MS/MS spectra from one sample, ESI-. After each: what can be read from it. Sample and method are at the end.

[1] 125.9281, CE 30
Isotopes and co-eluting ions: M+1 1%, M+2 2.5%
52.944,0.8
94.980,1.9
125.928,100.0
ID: Reads as inorganic or metal-containing ion. This scan alone may not settle the call. (p = 0.78). Retention time: 13.8 min.

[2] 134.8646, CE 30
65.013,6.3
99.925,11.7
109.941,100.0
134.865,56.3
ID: Reads as inorganic or metal-containing ion. (p = 0.80) The spectrum may be mixed. Retention time: 13.8 min.

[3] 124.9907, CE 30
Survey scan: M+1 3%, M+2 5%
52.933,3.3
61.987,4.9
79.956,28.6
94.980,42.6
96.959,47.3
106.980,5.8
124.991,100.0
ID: Reads as inorganic or metal-containing ion. (p = 0.80). Retention time: 13.8 min.

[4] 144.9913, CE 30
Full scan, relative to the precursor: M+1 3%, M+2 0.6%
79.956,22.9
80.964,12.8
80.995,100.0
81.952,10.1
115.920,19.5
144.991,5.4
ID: Reads as inorganic or metal-containing ion. (p = 0.80). Retention time: 13.8 min.

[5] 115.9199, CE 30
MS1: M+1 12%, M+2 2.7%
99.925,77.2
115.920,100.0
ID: Reads as inorganic or metal-containing ion. (p = 0.80). Retention time: 13.8 min.

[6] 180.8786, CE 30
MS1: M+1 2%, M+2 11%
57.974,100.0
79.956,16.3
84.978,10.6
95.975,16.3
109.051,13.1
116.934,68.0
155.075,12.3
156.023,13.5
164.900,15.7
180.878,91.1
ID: Reads as inorganic or metal-containing ion. This scan alone may not settle the call. (p = 0.78). Retention time: 13.9 min.

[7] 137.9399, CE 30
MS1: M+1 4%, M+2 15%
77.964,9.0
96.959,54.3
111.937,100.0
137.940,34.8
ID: Reads as inorganic or metal-containing ion. (p = 0.80). Retention time: 13.9 min.

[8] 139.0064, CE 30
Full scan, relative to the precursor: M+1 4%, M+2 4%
96.959,100.0 <HO4S- loss of C3H6>
97.931,11.0
113.934,9.6
139.006,28.7 <C3H7O4S- (precursor)>
ID: C3H7O4S-; most likely C3H8O4S as [M-H]-. No structure assigned. (p = 0.85). Retention time: 13.9 min.
Structure candidates for C3H8O4S [M-H]-, most likely first: propan-2-yl hydrogen sulfate, CC(C)OS(=O)(=O)O 24%; propyl hydrogen sulfate, CCCOS(=O)(=O)O 21%; 2-hydroxypropane-1-sulfonic acid, CC(O)CS(=O)(=O)O 5%; not listed 50%

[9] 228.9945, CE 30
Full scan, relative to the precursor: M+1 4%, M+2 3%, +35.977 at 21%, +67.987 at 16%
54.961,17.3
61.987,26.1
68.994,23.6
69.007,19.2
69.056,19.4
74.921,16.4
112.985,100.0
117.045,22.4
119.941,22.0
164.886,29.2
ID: Tentative composition C4H3F6O4-. Some main peaks are unassigned, so the spectrum may be mixed. Retention time: 13.9 min.

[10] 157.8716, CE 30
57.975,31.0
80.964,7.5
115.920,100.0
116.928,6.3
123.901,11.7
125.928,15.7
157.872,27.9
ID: Reads as inorganic or metal-containing ion. (p = 0.80) The spectrum may be mixed. Retention time: 13.9 min.

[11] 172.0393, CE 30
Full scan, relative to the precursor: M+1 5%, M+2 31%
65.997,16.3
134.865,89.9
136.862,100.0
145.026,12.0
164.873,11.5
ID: Reads as inorganic or metal-containing ion. (p = 0.80). Retention time: 13.9 min.

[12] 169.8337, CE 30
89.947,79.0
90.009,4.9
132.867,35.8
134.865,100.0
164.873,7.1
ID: Reads as inorganic or metal-containing ion. (p = 0.80) The spectrum may be mixed. Retention time: 13.9 min.

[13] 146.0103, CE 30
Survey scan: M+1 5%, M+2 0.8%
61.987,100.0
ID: Reads as inorganic or metal-containing ion. This scan alone may not settle the call. (p = 0.78). Retention time: 13.9 min.

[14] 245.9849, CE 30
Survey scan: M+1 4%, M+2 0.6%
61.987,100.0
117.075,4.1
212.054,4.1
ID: Reads as inorganic or metal-containing ion. (p = 0.65). Retention time: 13.9 min.

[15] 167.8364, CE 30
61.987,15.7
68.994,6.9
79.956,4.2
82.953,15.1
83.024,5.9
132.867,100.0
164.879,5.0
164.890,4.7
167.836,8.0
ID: Reads as inorganic or metal-containing ion. (p = 0.80). Retention time: 13.9 min.

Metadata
Species: Homo sapiens
Instrument: Thermo Q Exactive Orbitrap
Strain: T24 bladder cancer cell line
Method: negative mode, reversed phase
Material: cultured cells
Treatment: normoxia (control)
Time: 24 h
This injection: sample source: T24 cells
Project: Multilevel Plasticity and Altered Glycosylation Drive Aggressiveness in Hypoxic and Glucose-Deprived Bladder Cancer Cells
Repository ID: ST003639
